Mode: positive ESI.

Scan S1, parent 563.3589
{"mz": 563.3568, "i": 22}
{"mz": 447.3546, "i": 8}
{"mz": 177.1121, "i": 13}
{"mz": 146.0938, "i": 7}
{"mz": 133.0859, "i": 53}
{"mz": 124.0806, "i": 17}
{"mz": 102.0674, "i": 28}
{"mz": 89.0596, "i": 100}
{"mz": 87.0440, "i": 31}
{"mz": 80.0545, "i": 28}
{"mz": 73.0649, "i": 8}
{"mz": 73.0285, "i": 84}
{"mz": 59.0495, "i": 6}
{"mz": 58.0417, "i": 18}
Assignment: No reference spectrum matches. No formula scored well. By mass alone: 89.0596 C4H9O2+, 87.0440 C4H7O2+, 73.0285 C3H5O2+, 59.0495 C3H7O+. Commonly read as 89.0596 (polyethylene glycol unit), though other structures fit. Retention time: 266 s.

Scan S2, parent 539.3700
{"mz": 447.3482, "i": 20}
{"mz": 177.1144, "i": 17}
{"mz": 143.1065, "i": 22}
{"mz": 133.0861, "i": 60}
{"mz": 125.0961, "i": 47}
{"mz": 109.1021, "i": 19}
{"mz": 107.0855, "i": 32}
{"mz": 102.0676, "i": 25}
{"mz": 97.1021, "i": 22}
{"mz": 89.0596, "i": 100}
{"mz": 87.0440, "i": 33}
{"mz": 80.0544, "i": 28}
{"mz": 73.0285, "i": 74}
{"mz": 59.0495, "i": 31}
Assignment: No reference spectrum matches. No formula scored well. By mass alone: 109.1021 C8H13+, 107.0855 C8H11+, 97.1021 C7H13+, 89.0596 C4H9O2+, 87.0440 C4H7O2+, 73.0285 C3H5O2+, 59.0495 C3H7O+. Commonly read as 89.0596 (polyethylene glycol unit), though other structures fit. Retention time: 266 s.

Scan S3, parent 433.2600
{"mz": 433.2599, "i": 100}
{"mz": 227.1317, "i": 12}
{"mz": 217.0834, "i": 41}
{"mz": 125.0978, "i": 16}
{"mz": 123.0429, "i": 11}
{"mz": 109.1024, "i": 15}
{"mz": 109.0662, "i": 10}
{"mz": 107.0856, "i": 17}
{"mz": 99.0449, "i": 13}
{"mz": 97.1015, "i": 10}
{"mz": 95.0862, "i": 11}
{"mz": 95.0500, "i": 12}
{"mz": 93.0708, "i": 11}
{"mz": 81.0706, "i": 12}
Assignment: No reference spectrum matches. No formula scored well. By mass alone: 109.1024 C8H13+, 109.0662 C7H9O+, 107.0856 C8H11+, 97.1015 C7H13+, 95.0862 C7H11+, 93.0708 C7H9+, 81.0706 C6H9+. Retention time: 267 s.

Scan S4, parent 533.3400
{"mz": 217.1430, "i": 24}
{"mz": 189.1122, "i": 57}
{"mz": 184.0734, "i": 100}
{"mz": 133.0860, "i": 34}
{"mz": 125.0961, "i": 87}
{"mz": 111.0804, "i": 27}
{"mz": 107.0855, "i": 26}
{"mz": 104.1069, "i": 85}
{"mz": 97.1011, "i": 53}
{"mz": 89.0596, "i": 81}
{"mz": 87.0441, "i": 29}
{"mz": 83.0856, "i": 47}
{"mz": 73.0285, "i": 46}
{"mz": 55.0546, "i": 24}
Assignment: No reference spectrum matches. No formula scored well. By mass alone: 107.0855 C8H11+, 104.1069 C5H14NO+, 97.1011 C7H13+, 89.0596 C4H9O2+, 87.0441 C4H7O2+, 83.0856 C6H11+, 73.0285 C3H5O2+, 55.0546 C4H7+. Commonly read as 104.1069 (choline), 89.0596 (polyethylene glycol unit), though other structures fit. Retention time: 267 s.

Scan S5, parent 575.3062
{"mz": 227.1274, "i": 47} [C12H19O4+]
{"mz": 213.1120, "i": 32} [C11H17O4+]
{"mz": 189.1121, "i": 21} [C9H17O4+]
{"mz": 175.0965, "i": 18} [C8H15O4+]
{"mz": 133.0859, "i": 52} [C6H13O3+]
{"mz": 125.0961, "i": 28}
{"mz": 124.0807, "i": 18}
{"mz": 102.0674, "i": 31}
{"mz": 89.0596, "i": 100} [C4H9O2+]
{"mz": 87.0439, "i": 26} [C4H7O2+]
{"mz": 83.0855, "i": 21} [C6H11+]
{"mz": 80.0545, "i": 30}
{"mz": 73.0285, "i": 83} [C3H5O2+]
{"mz": 58.0417, "i": 17}
Assignment: Tentative composition C28H47O12+. Retention time: 267 s.

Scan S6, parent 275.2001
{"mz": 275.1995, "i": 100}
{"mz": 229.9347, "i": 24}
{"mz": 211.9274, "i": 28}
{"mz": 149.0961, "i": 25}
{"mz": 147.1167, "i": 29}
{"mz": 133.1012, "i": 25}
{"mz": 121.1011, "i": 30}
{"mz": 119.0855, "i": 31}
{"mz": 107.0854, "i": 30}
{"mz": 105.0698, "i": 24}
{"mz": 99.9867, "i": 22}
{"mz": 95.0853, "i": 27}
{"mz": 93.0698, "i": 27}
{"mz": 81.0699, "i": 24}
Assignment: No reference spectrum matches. No formula scored well. By mass alone: 133.1012 C10H13+, 121.1011 C9H13+, 119.0855 C9H11+, 107.0854 C8H11+, 105.0698 C8H9+, 81.0699 C6H9+. Retention time: 268 s.

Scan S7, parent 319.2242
{"mz": 203.1071, "i": 100} [C13H15O2+]
{"mz": 151.0410, "i": 77}
{"mz": 133.1020, "i": 29} [C10H13+]
{"mz": 125.0971, "i": 41}
{"mz": 119.0863, "i": 35} [C9H11+]
{"mz": 109.1022, "i": 32} [C8H13+]
{"mz": 109.0658, "i": 77} [C7H9O+]
{"mz": 107.0862, "i": 59} [C8H11+]
{"mz": 95.0860, "i": 44} [C7H11+]
{"mz": 93.0706, "i": 94} [C7H9+]
{"mz": 85.0652, "i": 30} [C5H9O+]
{"mz": 81.0706, "i": 81} [C6H9+]
{"mz": 69.0704, "i": 30} [C5H9+]
{"mz": 55.0548, "i": 31} [C4H7+]
Assignment: Tentative composition C20H31O3+. Retention time: 268 s.

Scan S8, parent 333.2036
{"mz": 333.2026, "i": 100} [C18H30NaO4+ precursor]
{"mz": 223.0967, "i": 4}
{"mz": 173.1174, "i": 8} [C9H17O3+]
{"mz": 167.0720, "i": 3}
{"mz": 155.1087, "i": 4}
{"mz": 125.0973, "i": 4}
{"mz": 121.1025, "i": 4} [C9H13+]
{"mz": 111.0815, "i": 4} [C7H11O+]
{"mz": 109.1021, "i": 6} [C8H13+]
{"mz": 107.0864, "i": 5} [C8H11+]
{"mz": 95.0863, "i": 7} [C7H11+]
{"mz": 93.0699, "i": 9} [C7H9+]
{"mz": 81.0707, "i": 7} [C6H9+]
{"mz": 69.0706, "i": 4} [C5H9+]
Assignment: Tentative composition C18H30NaO4+. This ion alone may not settle the call. Retention time: 268 s.

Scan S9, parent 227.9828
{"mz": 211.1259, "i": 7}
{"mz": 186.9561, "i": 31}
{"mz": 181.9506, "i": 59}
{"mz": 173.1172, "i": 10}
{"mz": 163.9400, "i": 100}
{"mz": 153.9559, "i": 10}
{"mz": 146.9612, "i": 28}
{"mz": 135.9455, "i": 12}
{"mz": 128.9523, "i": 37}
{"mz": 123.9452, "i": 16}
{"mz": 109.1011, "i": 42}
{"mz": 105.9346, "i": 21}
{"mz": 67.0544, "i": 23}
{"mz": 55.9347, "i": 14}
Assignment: Likely inorganic or metal-containing ion. Retention time: 269 s.

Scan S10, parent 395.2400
{"mz": 395.2430, "i": 100} [C22H35O6+ precursor]
{"mz": 379.3201, "i": 59}
{"mz": 249.1461, "i": 39} [C15H21O3+]
{"mz": 209.1168, "i": 50} [C12H17O3+]
{"mz": 133.1029, "i": 33}
{"mz": 125.0960, "i": 72}
{"mz": 123.0819, "i": 35} [C8H11O+]
{"mz": 121.1024, "i": 32} [C9H13+]
{"mz": 119.0868, "i": 35} [C9H11+]
{"mz": 107.0866, "i": 41} [C8H11+]
{"mz": 99.0812, "i": 34} [C6H11O+]
{"mz": 99.0439, "i": 40} [C5H7O2+]
{"mz": 95.0863, "i": 42} [C7H11+]
{"mz": 81.0698, "i": 37} [C6H9+]
Assignment: Tentative composition C22H35O6+. A better scan would help confirm this. Retention time: 269 s.

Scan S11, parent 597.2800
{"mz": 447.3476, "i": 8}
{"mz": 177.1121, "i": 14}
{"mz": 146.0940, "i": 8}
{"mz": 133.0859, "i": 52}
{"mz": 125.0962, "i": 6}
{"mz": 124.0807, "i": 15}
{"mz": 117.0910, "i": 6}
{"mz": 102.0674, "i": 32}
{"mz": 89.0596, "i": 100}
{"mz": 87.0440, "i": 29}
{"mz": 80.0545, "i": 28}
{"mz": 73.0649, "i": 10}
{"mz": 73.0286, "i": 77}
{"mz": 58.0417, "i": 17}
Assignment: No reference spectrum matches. No formula scored well. By mass alone: 89.0596 C4H9O2+, 87.0440 C4H7O2+, 73.0286 C3H5O2+. Commonly read as 89.0596 (polyethylene glycol unit), though other structures fit. Retention time: 269 s.

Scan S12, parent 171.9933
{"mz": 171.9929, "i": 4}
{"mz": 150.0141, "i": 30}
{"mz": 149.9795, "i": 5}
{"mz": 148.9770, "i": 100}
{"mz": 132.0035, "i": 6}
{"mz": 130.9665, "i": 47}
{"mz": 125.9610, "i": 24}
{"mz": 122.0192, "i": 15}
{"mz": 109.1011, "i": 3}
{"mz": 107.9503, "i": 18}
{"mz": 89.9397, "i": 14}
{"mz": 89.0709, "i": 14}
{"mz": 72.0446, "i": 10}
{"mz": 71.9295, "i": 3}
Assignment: Likely inorganic or metal-containing ion. Retention time: 270 s.

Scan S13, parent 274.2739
{"mz": 274.2732, "i": 100} [C16H36NO2+ precursor]
{"mz": 256.2625, "i": 6} [C16H34NO+ (H2O lost)]
{"mz": 252.9535, "i": 4}
{"mz": 229.9976, "i": 3}
{"mz": 229.9358, "i": 5}
{"mz": 211.9272, "i": 11}
{"mz": 117.9986, "i": 4}
{"mz": 109.1023, "i": 3} [C8H13+]
{"mz": 106.0861, "i": 8}
{"mz": 99.9871, "i": 5}
{"mz": 95.0860, "i": 3} [C7H11+]
{"mz": 88.0757, "i": 9}
{"mz": 70.0659, "i": 4}
{"mz": 57.0706, "i": 3} [C4H9+]
Assignment: The ion is C16H36NO2+. Retention time: 270 s.

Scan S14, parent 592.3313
{"mz": 439.2683, "i": 20} [C24H39O7+]
{"mz": 399.2378, "i": 19} [C21H35O7+]
{"mz": 245.1378, "i": 21} [C12H21O5+]
{"mz": 228.1345, "i": 17}
{"mz": 227.1275, "i": 100} [C12H19O4+]
{"mz": 189.1122, "i": 35} [C9H17O4+]
{"mz": 133.0861, "i": 47} [C6H13O3+]
{"mz": 125.0961, "i": 36}
{"mz": 102.0675, "i": 24}
{"mz": 97.1011, "i": 24} [C7H13+]
{"mz": 89.0596, "i": 83} [C4H9O2+]
{"mz": 87.0440, "i": 28} [C4H7O2+]
{"mz": 80.0545, "i": 27}
{"mz": 73.0286, "i": 60} [C3H5O2+]
Assignment: Tentative composition C28H50NO12+. Retention time: 270 s.

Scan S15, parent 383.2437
{"mz": 365.2317, "i": 65} [C21H33O5+ (H2O lost)]
{"mz": 291.1943, "i": 79} [C18H27O3+ (C3H8O3 lost)]
{"mz": 273.1843, "i": 26} [C18H25O2+]
{"mz": 207.1380, "i": 51} [C13H19O2+]
{"mz": 179.1068, "i": 24} [C11H15O2+]
{"mz": 163.1116, "i": 32} [C11H15O+]
{"mz": 137.0962, "i": 43} [C9H13O+]
{"mz": 109.1012, "i": 32} [C8H13+]
{"mz": 107.0855, "i": 23} [C8H11+]
{"mz": 95.0490, "i": 26} [C6H7O+]
{"mz": 93.0697, "i": 24} [C7H9+]
{"mz": 85.0648, "i": 100} [C5H9O+]
{"mz": 67.0544, "i": 24} [C5H7+]
{"mz": 57.0703, "i": 91} [C4H9+]
Assignment: A weak lead: MG 18:4;O2, C21H34O6, [M+H]+. Retention time: 270 s.

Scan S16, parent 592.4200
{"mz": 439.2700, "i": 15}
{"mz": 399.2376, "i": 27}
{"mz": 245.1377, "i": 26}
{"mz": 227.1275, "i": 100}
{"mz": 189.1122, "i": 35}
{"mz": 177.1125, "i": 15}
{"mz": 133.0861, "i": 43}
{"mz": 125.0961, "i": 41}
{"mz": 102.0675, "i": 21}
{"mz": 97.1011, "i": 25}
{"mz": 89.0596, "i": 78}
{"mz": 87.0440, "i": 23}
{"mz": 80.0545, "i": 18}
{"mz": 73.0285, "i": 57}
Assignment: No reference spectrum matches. Formula candidates: C34H58NO7+, score 0.41. By mass alone: 97.1011 C7H13+, 89.0596 C4H9O2+, 87.0440 C4H7O2+, 73.0285 C3H5O2+. Commonly read as 89.0596 (polyethylene glycol unit), though other structures fit. Retention time: 271 s.

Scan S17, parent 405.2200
{"mz": 405.2227, "i": 67} [C21H34NaO6+ precursor]
{"mz": 351.2523, "i": 14}
{"mz": 277.2155, "i": 14}
{"mz": 230.1466, "i": 27}
{"mz": 229.1431, "i": 100}
{"mz": 173.1173, "i": 35} [C9H17O3+]
{"mz": 155.1063, "i": 16} [C9H15O2+]
{"mz": 125.0960, "i": 14}
{"mz": 110.1045, "i": 14}
{"mz": 109.1012, "i": 70} [C8H13+]
{"mz": 95.0855, "i": 17} [C7H11+]
{"mz": 93.0699, "i": 14} [C7H9+]
{"mz": 81.0699, "i": 16} [C6H9+]
{"mz": 67.0545, "i": 38} [C5H7+]
Assignment: Tentative composition C21H34NaO6+. This ion alone may not settle the call. Retention time: 271 s.

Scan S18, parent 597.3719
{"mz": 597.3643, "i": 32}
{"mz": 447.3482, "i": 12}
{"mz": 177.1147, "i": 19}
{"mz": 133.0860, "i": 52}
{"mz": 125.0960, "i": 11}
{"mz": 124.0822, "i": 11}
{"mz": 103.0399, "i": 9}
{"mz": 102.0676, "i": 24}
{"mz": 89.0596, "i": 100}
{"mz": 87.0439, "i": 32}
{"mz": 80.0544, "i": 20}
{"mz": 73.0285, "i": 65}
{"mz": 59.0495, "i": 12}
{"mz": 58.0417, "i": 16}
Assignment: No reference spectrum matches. No formula scored well. By mass alone: 89.0596 C4H9O2+, 87.0439 C4H7O2+, 73.0285 C3H5O2+, 59.0495 C3H7O+. Commonly read as 89.0596 (polyethylene glycol unit), though other structures fit. Retention time: 271 s.

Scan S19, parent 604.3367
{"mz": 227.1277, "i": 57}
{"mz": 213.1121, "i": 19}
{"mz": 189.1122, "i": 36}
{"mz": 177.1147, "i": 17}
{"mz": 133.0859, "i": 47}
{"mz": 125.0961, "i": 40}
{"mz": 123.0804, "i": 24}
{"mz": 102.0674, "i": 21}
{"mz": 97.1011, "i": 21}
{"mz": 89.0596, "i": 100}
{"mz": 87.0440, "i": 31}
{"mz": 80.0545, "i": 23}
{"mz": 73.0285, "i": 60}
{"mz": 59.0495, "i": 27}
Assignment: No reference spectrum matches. No formula scored well. By mass alone: 97.1011 C7H13+, 89.0596 C4H9O2+, 87.0440 C4H7O2+, 73.0285 C3H5O2+, 59.0495 C3H7O+. Commonly read as 89.0596 (polyethylene glycol unit), though other structures fit. Retention time: 272 s.

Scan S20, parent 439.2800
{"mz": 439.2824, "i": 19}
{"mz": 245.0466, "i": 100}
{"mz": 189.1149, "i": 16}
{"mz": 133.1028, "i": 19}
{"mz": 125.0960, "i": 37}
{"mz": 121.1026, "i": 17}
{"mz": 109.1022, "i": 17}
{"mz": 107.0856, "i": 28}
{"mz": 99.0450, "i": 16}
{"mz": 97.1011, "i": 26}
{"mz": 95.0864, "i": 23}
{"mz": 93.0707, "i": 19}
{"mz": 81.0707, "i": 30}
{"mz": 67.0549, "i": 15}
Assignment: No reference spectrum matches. No formula scored well. By mass alone: 121.1026 C9H13+, 109.1022 C8H13+, 107.0856 C8H11+, 97.1011 C7H13+, 95.0864 C7H11+, 93.0707 C7H9+, 81.0707 C6H9+, 67.0549 C5H7+. Retention time: 272 s.

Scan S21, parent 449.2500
{"mz": 298.1353, "i": 7}
{"mz": 297.1322, "i": 18}
{"mz": 279.1263, "i": 5}
{"mz": 151.0755, "i": 7} [C9H11O2+]
{"mz": 134.0683, "i": 19}
{"mz": 133.0648, "i": 100} [C9H9O+]
{"mz": 125.0976, "i": 4}
{"mz": 123.0416, "i": 8} [C5H8NaO2+]
{"mz": 107.0865, "i": 5} [C8H11+]
{"mz": 99.0449, "i": 4} [C5H7O2+]
{"mz": 95.0863, "i": 5} [C7H11+]
{"mz": 83.0492, "i": 6} [C5H7O+]
{"mz": 81.0706, "i": 4} [C6H9+]
{"mz": 81.0342, "i": 5} [C5H5O+]
Assignment: Tentative composition C23H38NaO7+. A better scan would help confirm this. Retention time: 272 s.

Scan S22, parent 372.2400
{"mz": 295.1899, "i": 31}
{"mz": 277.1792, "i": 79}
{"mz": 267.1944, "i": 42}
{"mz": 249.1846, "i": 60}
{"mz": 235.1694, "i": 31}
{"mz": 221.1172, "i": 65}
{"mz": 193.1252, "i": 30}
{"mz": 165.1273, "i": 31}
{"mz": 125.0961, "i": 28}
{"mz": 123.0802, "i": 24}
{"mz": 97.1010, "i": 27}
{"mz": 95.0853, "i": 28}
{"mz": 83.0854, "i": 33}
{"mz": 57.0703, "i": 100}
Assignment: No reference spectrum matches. No formula scored well. By mass alone: 97.1010 C7H13+, 83.0854 C6H11+, 57.0703 C4H9+. Retention time: 273 s.

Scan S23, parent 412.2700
{"mz": 412.2724, "i": 50} [C22H38NO6+ precursor]
{"mz": 259.1684, "i": 70}
{"mz": 209.1174, "i": 75} [C12H17O3+]
{"mz": 133.0649, "i": 64} [C9H9O+]
{"mz": 125.0959, "i": 51}
{"mz": 123.0818, "i": 45} [C8H11O+]
{"mz": 119.0858, "i": 56} [C9H11+]
{"mz": 109.1011, "i": 89} [C8H13+]
{"mz": 107.0855, "i": 58} [C8H11+]
{"mz": 99.0440, "i": 100} [C5H7O2+]
{"mz": 95.0854, "i": 52} [C7H11+]
{"mz": 93.0697, "i": 59} [C7H9+]
{"mz": 81.0699, "i": 60} [C6H9+]
{"mz": 71.0493, "i": 55} [C4H7O+]
Assignment: Tentative composition C22H38NO6+. This ion alone may not settle the call. Retention time: 273 s.

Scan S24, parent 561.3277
{"mz": 401.2171, "i": 24} [C20H33O8+]
{"mz": 373.2220, "i": 33} [C19H33O7+]
{"mz": 355.2112, "i": 29} [C19H31O6+]
{"mz": 245.1377, "i": 31} [C12H21O5+]
{"mz": 227.1275, "i": 82} [C12H19O4+]
{"mz": 213.1121, "i": 41} [C11H17O4+]
{"mz": 189.1121, "i": 85} [C9H17O4+]
{"mz": 175.0965, "i": 48} [C8H15O4+]
{"mz": 125.0961, "i": 100}
{"mz": 111.0804, "i": 36} [C7H11O+]
{"mz": 107.0854, "i": 25} [C8H11+]
{"mz": 97.1011, "i": 68} [C7H13+]
{"mz": 83.0855, "i": 60} [C6H11+]
{"mz": 55.0546, "i": 25} [C4H7+]
Assignment: Tentative composition C28H49O11+. Retention time: 273 s.

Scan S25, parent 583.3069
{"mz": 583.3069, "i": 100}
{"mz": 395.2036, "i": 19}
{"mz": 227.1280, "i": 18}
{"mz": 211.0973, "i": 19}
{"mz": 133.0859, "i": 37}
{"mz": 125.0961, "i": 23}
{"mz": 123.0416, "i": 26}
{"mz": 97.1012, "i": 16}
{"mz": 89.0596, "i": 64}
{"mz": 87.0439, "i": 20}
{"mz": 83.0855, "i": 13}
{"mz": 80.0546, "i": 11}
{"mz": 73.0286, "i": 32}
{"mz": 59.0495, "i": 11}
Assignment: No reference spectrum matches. No formula scored well. By mass alone: 97.1012 C7H13+, 89.0596 C4H9O2+, 87.0439 C4H7O2+, 83.0855 C6H11+, 73.0286 C3H5O2+, 59.0495 C3H7O+. Commonly read as 89.0596 (polyethylene glycol unit), though other structures fit. Retention time: 273 s.

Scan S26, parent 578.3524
{"mz": 373.2222, "i": 40} [C19H33O7+]
{"mz": 355.2117, "i": 37} [C19H31O6+]
{"mz": 245.1375, "i": 39} [C12H21O5+]
{"mz": 227.1275, "i": 93} [C12H19O4+]
{"mz": 213.1121, "i": 43} [C11H17O4+]
{"mz": 189.1120, "i": 76} [C9H17O4+]
{"mz": 175.0966, "i": 41} [C8H15O4+]
{"mz": 133.0860, "i": 31} [C6H13O3+]
{"mz": 125.0961, "i": 100}
{"mz": 111.0805, "i": 34} [C7H11O+]
{"mz": 97.1010, "i": 48} [C7H13+]
{"mz": 89.0596, "i": 60} [C4H9O2+]
{"mz": 83.0855, "i": 50} [C6H11+]
{"mz": 59.0495, "i": 62} [C3H7O+]
Assignment: Tentative composition C28H52NO11+. Retention time: 274 s.

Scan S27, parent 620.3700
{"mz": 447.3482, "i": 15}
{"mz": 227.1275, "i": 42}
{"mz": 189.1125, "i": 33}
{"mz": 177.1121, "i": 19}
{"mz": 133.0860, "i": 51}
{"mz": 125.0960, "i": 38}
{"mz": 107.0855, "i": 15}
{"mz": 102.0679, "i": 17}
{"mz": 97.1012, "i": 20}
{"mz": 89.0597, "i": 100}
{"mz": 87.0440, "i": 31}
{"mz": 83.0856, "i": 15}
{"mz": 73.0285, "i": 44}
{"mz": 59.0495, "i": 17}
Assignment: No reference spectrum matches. No formula scored well. By mass alone: 107.0855 C8H11+, 97.1012 C7H13+, 89.0597 C4H9O2+, 87.0440 C4H7O2+, 83.0856 C6H11+, 73.0285 C3H5O2+, 59.0495 C3H7O+. Commonly read as 89.0597 (polyethylene glycol unit), though other structures fit. Retention time: 274 s.

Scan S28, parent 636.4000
{"mz": 227.1280, "i": 21} [C12H19O4+]
{"mz": 189.1118, "i": 14} [C9H17O4+]
{"mz": 177.1122, "i": 20} [C8H17O4+]
{"mz": 133.0860, "i": 49} [C6H13O3+]
{"mz": 125.0963, "i": 21}
{"mz": 124.0822, "i": 13}
{"mz": 102.0674, "i": 17}
{"mz": 97.1021, "i": 10} [C7H13+]
{"mz": 89.0597, "i": 100} [C4H9O2+]
{"mz": 87.0440, "i": 29} [C4H7O2+]
{"mz": 80.0545, "i": 18}
{"mz": 73.0650, "i": 12} [C4H9O+]
{"mz": 73.0286, "i": 46} [C3H5O2+]
{"mz": 59.0496, "i": 13} [C3H7O+]
Assignment: Likely formula C31H54O12 ([M+NH4]+, ion C31H58NO12+). A better scan would help confirm this. Retention time: 275 s.

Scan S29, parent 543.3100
{"mz": 143.1067, "i": 38} [C8H15O2+]
{"mz": 133.0860, "i": 53} [C6H13O3+]
{"mz": 127.1118, "i": 42} [C8H15O+]
{"mz": 125.0961, "i": 70}
{"mz": 109.1012, "i": 28} [C8H13+]
{"mz": 107.0853, "i": 46} [C8H11+]
{"mz": 99.0440, "i": 40} [C5H7O2+]
{"mz": 95.0853, "i": 35} [C7H11+]
{"mz": 93.0698, "i": 32} [C7H9+]
{"mz": 89.0597, "i": 74} [C4H9O2+]
{"mz": 87.0441, "i": 31} [C4H7O2+]
{"mz": 83.0492, "i": 32} [C5H7O+]
{"mz": 71.0493, "i": 35} [C4H7O+]
{"mz": 59.0495, "i": 100} [C3H7O+]
Assignment: Tentative composition C28H47O10+. A better scan would help confirm this. Retention time: 275 s.

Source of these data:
Organism: Homo sapiens
Acquired on: Q Exactive
Preparation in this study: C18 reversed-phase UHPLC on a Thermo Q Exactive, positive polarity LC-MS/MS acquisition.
Method: C18 RP-UHPLC, positive mode, Q Exactive
Material: feces
Project: ONR HumanStudy
Keywords: Sleep
